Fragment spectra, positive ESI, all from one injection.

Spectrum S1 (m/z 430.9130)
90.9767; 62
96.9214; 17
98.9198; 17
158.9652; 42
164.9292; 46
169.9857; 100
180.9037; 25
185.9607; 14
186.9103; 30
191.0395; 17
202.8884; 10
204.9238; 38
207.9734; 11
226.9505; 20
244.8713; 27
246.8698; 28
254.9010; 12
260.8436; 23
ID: Reads as inorganic or metal-containing ion. Estimated probability 0.80. Observed at 0.2 min.

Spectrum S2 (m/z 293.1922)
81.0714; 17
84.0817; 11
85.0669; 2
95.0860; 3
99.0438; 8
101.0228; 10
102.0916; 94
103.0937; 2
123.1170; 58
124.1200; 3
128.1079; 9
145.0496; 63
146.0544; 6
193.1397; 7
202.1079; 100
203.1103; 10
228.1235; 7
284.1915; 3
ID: Fragments with one fitting formula: 128.1079 C7H14NO+, 123.1170 C9H15+, 84.0817 C5H10N+. Observed at 2.6 min.

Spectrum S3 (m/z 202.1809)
84.0814; 13 <C5H10N+ tetrahydropyridinium (piperidine type)>
85.0292; 100 <C4H5O2+ (loss of C7H19N)>
85.0658; 12 <C5H9O+ (loss of C6H15NO)>
102.0923; 94 <C5H12NO+ (loss of C6H12O)>
128.1069; 5 <C7H14NO+ (loss of C4H10O)>
144.1028; 9 <C7H14NO2+ (loss of C4H10)>
164.9311; 18
202.1815; 42 <C11H24NO2+ precursor>
ID: [M+H]+ of C11H23NO2, probably 4-Hydroxy-1-(2-hydroxyethyl)-2,2,6,6-tetramethylpiperidine, CC1(C)CC(O)CC(C)(C)N1CCO. Likely class: Piperidines. Estimated probability 0.75. Observed at 0.3 min.
Possible structures for C11H23NO2 [M+H]+ (probability): 4-Hydroxy-1-(2-hydroxyethyl)-2,2,6,6-tetramethylpiperidine, CC1(C)CC(O)CC(C)(C)N1CCO (0.75); 1-hydroxy-2,2,6-trimethyl-6-propylpiperidin-4-ol, CCCC1(C)CC(O)CC(C)(C)N1O (0.03); something else (0.22)

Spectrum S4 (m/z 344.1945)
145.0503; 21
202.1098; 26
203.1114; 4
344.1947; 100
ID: Best ion formula, uncertain: C17H27N3NaO3+. This ion alone may not settle the call. Observed at 2.9 min.

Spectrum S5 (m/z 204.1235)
81.0734; 3
84.0814; 11 <C5H10N+ (loss of C4H8O4)>
85.0286; 100 <C4H5O2+ (loss of C5H13NO2)>
85.0632; 6
86.0339; 4
102.0916; 42 <C5H12NO+ (loss of C4H6O3)>
103.0947; 7
123.1181; 5
129.0803; 3
144.1015; 9
145.0512; 5
164.9307; 6
202.1813; 12
204.1208; 4
ID: Tentatively Acetylcarnitine, CC(=O)OC(CC(=O)O)C[N+](C)(C)C or a related isomer (C9H18NO4, [M]+). Estimated probability 0.64. Observed at 0.3 min.
Possible structures for C9H18NO4 [M+H]+ (probability): Acetylcarnitine, CC(=O)OC(CC(=O)O)C[N+](C)(C)C (0.30); something else (0.70)

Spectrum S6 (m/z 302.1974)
81.0695; 9 <C6H9+>
84.0806; 9 <C5H10N+>
102.0917; 100 <C5H12NO+>
103.0956; 8
123.1171; 38 <C9H15+ (loss of C6H13NO5)>
128.1068; 4 <C7H14NO+ (loss of C8H14O4)>
263.9060; 4
302.1968; 26 <C15H28NO5+ precursor>
ID: Tentatively CC1(C)CC(OC(=O)CCC(=O)O)CC(C)(C)N1CCO (C15H27NO5, [M+H]+). Estimated probability 0.66. Observed at 0.8 min.
Possible structures for C15H27NO5 [M+H]+ (probability): CC1(C)CC(OC(=O)CCC(=O)O)CC(C)(C)N1CCO (0.66); CC1(C)CC(O)CC(C)(C)N1CCOC(=O)CCC(=O)O (0.05); CCON1C(C)(C)CC(OC(=O)CCC(=O)O)CC1(C)C (0.04); CC(O)N1C(C)(C)CC(OC(=O)CCC(=O)O)CC1(C)C (0.03); something else (0.22)

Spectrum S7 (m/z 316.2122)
81.0684; 6
84.0829; 5
102.0915; 100 <C5H12NO+>
103.0915; 6
105.0324; 4
115.0404; 11
123.1184; 32
124.1180; 3
128.1074; 8 <C7H14NO+ (loss of C9H16O4)>
149.0605; 9 <C9H9O2+ (loss of C7H21NO3)>
316.2127; 11 <C16H30NO5+ precursor>
ID: Ion C16H30NO5+, likely [M+H]+ of C16H29NO5; structure open. This scan alone may not settle the call. Estimated probability 0.90. Observed at 2.3 min.
Possible structures for C16H29NO5 [M+H]+ (probability): COC(=O)CCC(=O)OCCN1C(C)(C)CC(O)CC1(C)C (0.09); CC1(C)CC(OC(=O)CCCC(=O)O)CC(C)(C)N1CCO (in silico) (0.03); COC(=O)CCC(=O)OC1CC(C)(C)N(CCO)C(C)(C)C1 (in silico) (0.03); something else (0.85)

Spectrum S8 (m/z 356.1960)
98.0604; 1 <C5H8NO+>
164.1067; 6 <C10H14NO+ (loss of C8H13N2NaO2)>
244.1182; 3
271.1423; 30 <C14H20N2NaO2+ (loss of C4H7NO)>
272.1466; 5
331.2090; 1
356.1951; 100 <C18H27N3NaO3+ precursor>
ID: Ion C18H27N3NaO3+, likely [M+Na]+ of C18H27N3O3; structure open. This ion alone may not settle the call. Estimated probability 0.85. Observed at 2.9 min.

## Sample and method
Sample origin: Mus musculus
Acquired on: impact
Preparation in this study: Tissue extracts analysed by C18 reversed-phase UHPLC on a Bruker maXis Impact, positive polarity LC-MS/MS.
Sample metadata: method: C18 RP-UHPLC positive maXis Impact; material: uterus; treatment: Trichomonas colonization
Repository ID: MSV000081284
